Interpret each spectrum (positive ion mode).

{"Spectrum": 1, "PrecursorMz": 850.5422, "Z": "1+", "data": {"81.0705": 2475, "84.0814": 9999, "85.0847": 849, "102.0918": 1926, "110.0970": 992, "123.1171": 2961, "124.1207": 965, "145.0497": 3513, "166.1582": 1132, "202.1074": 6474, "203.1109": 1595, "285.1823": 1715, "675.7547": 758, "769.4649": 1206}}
Fragments with one fitting formula: 145.0497 C6H9O4+, 123.1171 C9H15+, 110.0970 C7H12N+, 102.0918 C5H12NO+, 84.0814 C5H10N+, 81.0705 C6H9+. Often a marker: 84.0814 (lysine or pipecolate immonium); isomers are possible. Retention time: 7.7 min.

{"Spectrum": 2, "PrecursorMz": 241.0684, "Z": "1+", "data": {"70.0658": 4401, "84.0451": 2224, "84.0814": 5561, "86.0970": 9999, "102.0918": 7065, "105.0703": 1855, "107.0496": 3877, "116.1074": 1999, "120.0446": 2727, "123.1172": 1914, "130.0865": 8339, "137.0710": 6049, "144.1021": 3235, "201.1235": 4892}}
Fragments with one fitting formula: 137.0710 C7H9N2O+, 84.0451 C4H6NO+. Often a marker: 84.0451 (glutamate or glutamine fragment); isomers are possible. Retention time: 7.8 min.

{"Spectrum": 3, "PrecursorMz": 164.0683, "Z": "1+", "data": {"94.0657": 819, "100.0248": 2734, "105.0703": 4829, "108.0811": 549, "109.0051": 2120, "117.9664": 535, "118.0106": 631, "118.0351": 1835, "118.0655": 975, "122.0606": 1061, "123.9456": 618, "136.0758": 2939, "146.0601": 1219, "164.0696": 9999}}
Ion formula C7H11NNaO2+; adduct and structure open. Another ion of the same compound would help confirm this. Retention time: 7.7 min.

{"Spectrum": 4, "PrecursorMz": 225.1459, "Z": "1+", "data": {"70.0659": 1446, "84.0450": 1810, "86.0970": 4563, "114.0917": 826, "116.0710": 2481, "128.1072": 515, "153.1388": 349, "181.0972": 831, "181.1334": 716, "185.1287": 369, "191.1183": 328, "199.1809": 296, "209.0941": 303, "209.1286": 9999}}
Best ion formula, uncertain: C9H17N6O+. This scan alone may not settle the call. Retention time: 7.8 min.

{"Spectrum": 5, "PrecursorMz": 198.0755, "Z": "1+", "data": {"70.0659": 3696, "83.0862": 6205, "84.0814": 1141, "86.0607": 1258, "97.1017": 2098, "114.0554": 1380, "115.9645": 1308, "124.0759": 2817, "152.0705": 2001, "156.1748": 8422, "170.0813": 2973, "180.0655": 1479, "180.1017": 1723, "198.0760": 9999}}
Best ion formula, uncertain: C9H12NO4+. Estimated probability 0.90. Retention time: 7.9 min.
Fragment ions: 70.0659 C4H8N+; 83.0862 C6H11+; 84.0814 C5H10N+; 86.0607 C4H8NO+; 114.0554 C5H8NO2+ loss of C4H4O2; 124.0759 C7H10NO+ loss of C2H2O3; 152.0705 C8H10NO2+ loss of CH2O2; 170.0813 C8H12NO3+ loss of CO; 180.0655 C9H10NO3+ loss of H2O; 198.0760 C9H12NO4+ precursor

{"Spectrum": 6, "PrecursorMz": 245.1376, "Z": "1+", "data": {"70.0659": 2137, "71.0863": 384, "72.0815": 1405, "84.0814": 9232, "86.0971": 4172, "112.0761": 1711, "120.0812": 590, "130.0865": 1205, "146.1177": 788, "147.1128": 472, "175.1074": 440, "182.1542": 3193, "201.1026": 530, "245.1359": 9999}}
Fragments with one fitting formula: 120.0812 C8H10N+, 112.0761 C6H10NO+, 86.0971 C5H12N+, 84.0814 C5H10N+. Often a marker: 86.0971 (leucine or isoleucine immonium), 84.0814 (lysine or pipecolate immonium); isomers are possible. Retention time: 8.1 min.

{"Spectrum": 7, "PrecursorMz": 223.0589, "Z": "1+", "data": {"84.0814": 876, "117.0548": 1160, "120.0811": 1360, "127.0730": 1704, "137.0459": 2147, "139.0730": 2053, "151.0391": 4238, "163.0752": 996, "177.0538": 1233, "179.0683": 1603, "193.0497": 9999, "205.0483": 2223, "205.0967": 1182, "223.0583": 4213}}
Mass differences fit H2O to 205.0483, CH2O to 193.0497, CO2 to 179.0683, CH2O2 to 177.0538. Fragments with one fitting formula: 137.0459 C5H5N4O+, 117.0548 C5H9O3+. Retention time: 8.0 min.

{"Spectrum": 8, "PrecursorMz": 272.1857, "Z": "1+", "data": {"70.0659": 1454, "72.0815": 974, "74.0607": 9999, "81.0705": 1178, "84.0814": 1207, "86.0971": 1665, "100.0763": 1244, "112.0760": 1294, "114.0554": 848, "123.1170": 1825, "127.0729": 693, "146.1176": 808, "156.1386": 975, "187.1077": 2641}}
C14H26NO4+; most likely C14H25NO4 as [M+H]+. No structure assigned. Estimated probability 0.84. Retention time: 7.8 min.
Fragment ions: 70.0659 C4H8N+; 72.0815 C4H10N+; 74.0607 C3H8NO+; 81.0705 C6H9+; 84.0814 C5H10N+; 86.0971 C5H12N+; 100.0763 C5H10NO+; 112.0760 C6H10NO+; 114.0554 C5H8NO2+; 123.1170 C9H15+; 146.1176 C7H16NO2+; 156.1386 C9H18NO+

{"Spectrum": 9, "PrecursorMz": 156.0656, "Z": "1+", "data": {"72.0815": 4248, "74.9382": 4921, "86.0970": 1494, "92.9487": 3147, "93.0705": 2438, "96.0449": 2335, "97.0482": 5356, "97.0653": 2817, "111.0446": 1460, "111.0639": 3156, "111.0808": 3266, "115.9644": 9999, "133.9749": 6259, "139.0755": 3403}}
Best ion formula, uncertain: C7H10NO3+. Much of the strong signal is not assigned to this ion. Retention time: 7.8 min.

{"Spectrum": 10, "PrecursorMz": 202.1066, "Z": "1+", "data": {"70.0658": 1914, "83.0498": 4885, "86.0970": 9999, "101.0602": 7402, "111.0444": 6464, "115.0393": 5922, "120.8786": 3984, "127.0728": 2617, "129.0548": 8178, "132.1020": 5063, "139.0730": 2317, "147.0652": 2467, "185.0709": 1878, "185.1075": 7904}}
Best ion formula, uncertain: C9H16NO4+. Estimated probability 0.50. Retention time: 7.8 min.
Fragment ions: 83.0498 C5H7O+; 101.0602 C5H9O2+; 111.0444 C6H7O2+ loss of C3H9NO2; 115.0393 C5H7O3+ loss of C4H9NO; 129.0548 C6H9O3+ loss of C3H7NO; 147.0652 C6H11O4+ loss of C3H5N

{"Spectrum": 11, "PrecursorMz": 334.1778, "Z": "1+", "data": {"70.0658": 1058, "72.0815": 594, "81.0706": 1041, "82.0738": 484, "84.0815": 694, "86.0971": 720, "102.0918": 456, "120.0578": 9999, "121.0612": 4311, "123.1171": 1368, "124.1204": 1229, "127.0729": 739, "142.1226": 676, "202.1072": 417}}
Fragments with one fitting formula: 142.1226 C8H16NO+, 123.1171 C9H15+, 86.0971 C5H12N+, 84.0815 C5H10N+, 81.0706 C6H9+. Retention time: 8.1 min.

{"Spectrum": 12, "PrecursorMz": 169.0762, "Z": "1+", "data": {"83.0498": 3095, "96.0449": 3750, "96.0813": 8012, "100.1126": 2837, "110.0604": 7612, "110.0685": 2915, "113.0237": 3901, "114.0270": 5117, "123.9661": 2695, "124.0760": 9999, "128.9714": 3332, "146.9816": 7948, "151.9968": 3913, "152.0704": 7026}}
Best ion formula, uncertain: C11H9N2+. May be an in-source fragment. Much of the strong signal is not assigned to this ion. Retention time: 8.0 min.

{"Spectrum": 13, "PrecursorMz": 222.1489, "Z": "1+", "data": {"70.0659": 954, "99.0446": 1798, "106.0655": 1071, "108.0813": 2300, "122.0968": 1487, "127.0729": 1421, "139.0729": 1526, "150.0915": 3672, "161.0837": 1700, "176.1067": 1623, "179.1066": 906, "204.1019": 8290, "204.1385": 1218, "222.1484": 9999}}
Ion formula C13H20NO2+; adduct and structure open. Estimated probability 0.96. Retention time: 7.8 min.
Fragment ions: 70.0659 C4H8N+; 99.0446 C5H7O2+; 106.0655 C7H8N+; 108.0813 C7H10N+; 122.0968 C8H12N+; 150.0915 C9H12NO+ loss of C4H8O; 161.0837 C10H11NO+•; 176.1067 C11H14NO+ loss of C2H6O; 179.1066 C11H15O2+ loss of C2H5N; 204.1385 C13H18NO+ loss of H2O; 222.1484 C13H20NO2+ precursor

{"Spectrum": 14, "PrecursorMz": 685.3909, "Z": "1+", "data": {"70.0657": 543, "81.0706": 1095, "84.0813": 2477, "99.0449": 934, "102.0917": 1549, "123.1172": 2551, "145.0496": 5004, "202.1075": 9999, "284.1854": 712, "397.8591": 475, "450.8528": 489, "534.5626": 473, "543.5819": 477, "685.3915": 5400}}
Best ion formula, uncertain: C34H57N2O12+. Estimated probability 0.67. Retention time: 7.8 min.
Fragment ions: 70.0657 C4H8N+; 81.0706 C6H9+; 84.0813 C5H10N+; 99.0449 C5H7O2+; 102.0917 C5H12NO+; 123.1172 C9H15+; 145.0496 C6H9O4+; 202.1075 C9H16NO4+; 284.1854 C15H26NO4+; 685.3915 C34H57N2O12+ precursor
Candidates for C34H56N2O12 [M+H]+, with the chance of each: 19% CC1(C)CC(OC(=O)CCC(=O)OC2CC(C)(C)N(CCOC(=O)CCC(=O)O)C(C)(C)C2)CC(C)(C)N1CCOC(=O)CCC(=O)O (in silico); 81% something else

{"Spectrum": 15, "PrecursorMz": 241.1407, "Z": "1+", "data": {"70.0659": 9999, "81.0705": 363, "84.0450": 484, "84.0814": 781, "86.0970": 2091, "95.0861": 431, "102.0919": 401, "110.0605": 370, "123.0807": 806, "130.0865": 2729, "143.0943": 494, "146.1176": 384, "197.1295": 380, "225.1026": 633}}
Unassigned. Retention time: 7.9 min.

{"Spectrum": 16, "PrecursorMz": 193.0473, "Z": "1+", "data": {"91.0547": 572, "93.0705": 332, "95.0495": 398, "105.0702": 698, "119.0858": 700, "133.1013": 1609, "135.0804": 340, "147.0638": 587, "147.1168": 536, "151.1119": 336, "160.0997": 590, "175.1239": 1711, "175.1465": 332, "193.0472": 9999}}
Best ion formula, uncertain: C8H10NaO4+. Another ion of the same compound would help confirm this. Retention time: 8.1 min.

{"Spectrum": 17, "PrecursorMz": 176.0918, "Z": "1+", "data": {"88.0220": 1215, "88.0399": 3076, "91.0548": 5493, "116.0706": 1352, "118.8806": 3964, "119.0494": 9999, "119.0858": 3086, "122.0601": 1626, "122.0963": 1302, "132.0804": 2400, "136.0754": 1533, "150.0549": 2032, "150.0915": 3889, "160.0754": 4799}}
C7H14NO4+; most likely C7H13NO4 as [M+H]+. No structure assigned. Much of the strong signal is not assigned to this ion. Retention time: 7.9 min.

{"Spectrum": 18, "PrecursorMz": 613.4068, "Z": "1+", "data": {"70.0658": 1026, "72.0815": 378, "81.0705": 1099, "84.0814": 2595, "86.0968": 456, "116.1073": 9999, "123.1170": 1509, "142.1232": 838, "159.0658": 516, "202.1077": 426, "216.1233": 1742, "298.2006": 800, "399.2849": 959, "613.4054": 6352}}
C32H57N2O9+; most likely C32H56N2O9 as [M+H]+. No structure assigned. Estimated probability 0.76. Retention time: 8.0 min.
Fragment ions: 70.0658 C4H8N+; 81.0705 C6H9+; 84.0814 C5H10N+; 86.0968 C5H12N+; 116.1073 C6H14NO+; 123.1170 C9H15+; 142.1232 C8H16NO+; 159.0658 C7H11O4+; 202.1077 C9H16NO4+; 216.1233 C10H18NO4+; 613.4054 C32H57N2O9+ precursor

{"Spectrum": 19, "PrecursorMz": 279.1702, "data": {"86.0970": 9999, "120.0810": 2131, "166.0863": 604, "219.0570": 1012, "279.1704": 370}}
Tentatively H-Leu-Phe-OH, CC(C)CC(N)C(=O)NC(Cc1ccccc1)C(=O)O or a related isomer (C15H22N2O3, [M+H]+). Class: Carboxylic acids and derivatives. Estimated probability 0.52. Retention time: 8.0 min.
Fragment ions: 86.0970 C5H12N+; 120.0810 C8H10N+; 166.0863 C9H12NO2+; 279.1704 C15H23N2O3+ precursor
Candidates for C15H22N2O3 [M+H]+, with the chance of each: 52% H-Leu-Phe-OH, CC(C)CC(N)C(=O)NC(Cc1ccccc1)C(=O)O; 6% H-Ile-Phe, CCC(C)C(N)C(=O)NC(Cc1ccccc1)C(=O)O; 42% something else

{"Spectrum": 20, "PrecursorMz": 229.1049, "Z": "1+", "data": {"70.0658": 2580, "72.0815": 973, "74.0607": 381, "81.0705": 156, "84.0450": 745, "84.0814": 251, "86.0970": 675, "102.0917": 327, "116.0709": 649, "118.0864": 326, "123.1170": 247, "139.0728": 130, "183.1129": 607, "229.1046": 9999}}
Fragments with one fitting formula: 118.0864 C5H12NO2+, 86.0970 C5H12N+, 84.0814 C5H10N+, 84.0450 C4H6NO+, 74.0607 C3H8NO+. Often a marker: 86.0970 (leucine or isoleucine immonium), 84.0450 (glutamate or glutamine fragment); isomers are possible. Retention time: 8.0 min.

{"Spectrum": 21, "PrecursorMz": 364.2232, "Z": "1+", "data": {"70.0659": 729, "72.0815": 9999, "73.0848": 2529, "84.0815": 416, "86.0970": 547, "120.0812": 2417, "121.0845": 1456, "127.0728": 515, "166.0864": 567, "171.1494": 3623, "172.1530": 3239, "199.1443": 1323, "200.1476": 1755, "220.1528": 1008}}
Tentatively Val-Val-Phe, CC(C)C(N)C(=O)NC(C(=O)NC(Cc1ccccc1)C(=O)O)C(C)C or a related isomer (C19H29N3O4, [M+H]+). Estimated probability 0.52. Retention time: 8.1 min.
Fragment ions: 70.0659 C4H8N+; 72.0815 C4H10N+; 84.0815 C5H10N+; 86.0970 C5H12N+; 120.0812 C8H10N+; 166.0864 C9H12NO2+; 171.1494 C9H19N2O+; 199.1443 C10H19N2O2+
Candidates for C19H29N3O4 [M+H]+, with the chance of each: 18% Val-Val-Phe, CC(C)C(N)C(=O)NC(C(=O)NC(Cc1ccccc1)C(=O)O)C(C)C; 82% something else

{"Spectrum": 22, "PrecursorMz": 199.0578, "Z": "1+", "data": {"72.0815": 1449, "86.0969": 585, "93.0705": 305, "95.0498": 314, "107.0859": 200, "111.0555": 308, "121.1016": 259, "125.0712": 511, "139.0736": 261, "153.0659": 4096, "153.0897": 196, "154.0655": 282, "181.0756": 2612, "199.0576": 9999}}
Fragments with one fitting formula: 153.0659 C7H9N2O2+, 125.0712 C6H9N2O+. Retention time: 8.0 min.

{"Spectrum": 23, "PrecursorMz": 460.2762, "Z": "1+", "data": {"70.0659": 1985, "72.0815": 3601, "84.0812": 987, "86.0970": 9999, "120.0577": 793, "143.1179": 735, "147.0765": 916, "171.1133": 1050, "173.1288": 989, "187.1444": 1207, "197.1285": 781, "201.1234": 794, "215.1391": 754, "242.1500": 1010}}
C20H38N5O7+; most likely C20H37N5O7 as [M+H]+. No structure assigned. Estimated probability 0.80. Retention time: 7.7 min.
Fragment ions: 70.0659 C4H8N+; 72.0815 C4H10N+; 84.0812 C5H10N+; 86.0970 C5H12N+; 143.1179 C7H15N2O+; 147.0765 C5H11N2O3+; 171.1133 C8H15N2O2+; 173.1288 C8H17N2O2+; 187.1444 C9H19N2O2+; 197.1285 C10H17N2O2+; 201.1234 C9H17N2O3+; 215.1391 C10H19N2O3+; 242.1500 C11H20N3O3+

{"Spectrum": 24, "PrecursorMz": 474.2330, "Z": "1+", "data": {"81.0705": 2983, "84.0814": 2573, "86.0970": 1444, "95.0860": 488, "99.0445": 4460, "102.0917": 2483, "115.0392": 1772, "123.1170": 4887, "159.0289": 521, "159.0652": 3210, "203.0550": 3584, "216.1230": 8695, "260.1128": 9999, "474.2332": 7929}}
Best ion formula, uncertain: C22H36NO10+. Estimated probability 0.70. Retention time: 8.1 min.
Fragment ions: 81.0705 C6H9+; 84.0814 C5H10N+; 86.0970 C5H12N+; 95.0860 C7H11+; 99.0445 C5H7O2+; 102.0917 C5H12NO+; 115.0392 C5H7O3+; 123.1170 C9H15+; 159.0289 C6H7O5+; 159.0652 C7H11O4+; 203.0550 C8H11O6+; 216.1230 C10H18NO4+; 260.1128 C11H18NO6+; 474.2332 C22H36NO10+ precursor

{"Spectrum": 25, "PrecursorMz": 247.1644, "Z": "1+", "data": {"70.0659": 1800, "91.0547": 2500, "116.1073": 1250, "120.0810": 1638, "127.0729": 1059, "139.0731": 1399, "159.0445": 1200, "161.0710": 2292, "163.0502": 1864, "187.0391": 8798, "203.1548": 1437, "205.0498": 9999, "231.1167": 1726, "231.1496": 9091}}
Fragments with one fitting formula: 116.1073 C6H14NO+. Retention time: 8.0 min.

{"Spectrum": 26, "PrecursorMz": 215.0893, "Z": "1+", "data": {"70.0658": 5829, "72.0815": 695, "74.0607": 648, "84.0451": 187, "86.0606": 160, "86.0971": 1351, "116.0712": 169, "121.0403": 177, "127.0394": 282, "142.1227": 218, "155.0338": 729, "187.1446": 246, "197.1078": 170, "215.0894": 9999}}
Fragments with one fitting formula: 74.0607 C3H8NO+. Retention time: 7.8 min.

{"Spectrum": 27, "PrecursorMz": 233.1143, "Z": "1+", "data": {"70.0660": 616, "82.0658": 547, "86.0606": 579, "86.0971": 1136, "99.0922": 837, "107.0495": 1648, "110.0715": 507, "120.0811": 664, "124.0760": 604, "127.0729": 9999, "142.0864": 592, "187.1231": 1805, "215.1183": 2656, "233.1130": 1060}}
Fragments with one fitting formula: 142.0864 C7H12NO2+, 124.0760 C7H10NO+, 110.0715 C5H8N3+, 107.0495 C7H7O+, 99.0922 C5H11N2+, 86.0971 C5H12N+, 86.0606 C4H8NO+, 82.0658 C5H8N+. Formula candidates: C10H13N6O+, score 0.24. Retention time: 7.7 min.

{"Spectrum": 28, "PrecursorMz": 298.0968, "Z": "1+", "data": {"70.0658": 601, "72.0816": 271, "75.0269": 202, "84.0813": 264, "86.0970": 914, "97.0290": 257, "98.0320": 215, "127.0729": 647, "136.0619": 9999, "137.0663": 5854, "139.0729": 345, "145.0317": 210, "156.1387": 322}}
[M+H]+ of C11H15N5O3S, probably 5'-methylthioadenosine, CSCC1OC(n2cnc3c(N)ncnc32)C(O)C1O. Class: 5'-deoxyribonucleosides. Estimated probability 0.77. Retention time: 7.7 min.
Fragment ions: 70.0658 C4H8N+; 86.0970 C5H12N+; 136.0619 C5H6N5+ protonated adenine
Candidates for C11H15N5O3S [M+H]+, with the chance of each: 77% 5'-methylthioadenosine, CSCC1OC(n2cnc3c(N)ncnc32)C(O)C1O; 3% CSCC1OCC(O)(n2cnc3c(N)ncnc32)C1O; 20% something else

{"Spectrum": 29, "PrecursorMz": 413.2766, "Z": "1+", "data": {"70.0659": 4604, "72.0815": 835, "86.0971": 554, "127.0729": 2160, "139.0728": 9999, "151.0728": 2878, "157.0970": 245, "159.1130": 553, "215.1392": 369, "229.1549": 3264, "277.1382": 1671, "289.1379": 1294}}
Best ion formula, uncertain: C20H37N4O5+. This scan alone may not settle the call. Retention time: 7.9 min.

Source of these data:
Organism listed for the study: Streptomyces
MS platform: Q Exactive
Run details: extract: methanol
Data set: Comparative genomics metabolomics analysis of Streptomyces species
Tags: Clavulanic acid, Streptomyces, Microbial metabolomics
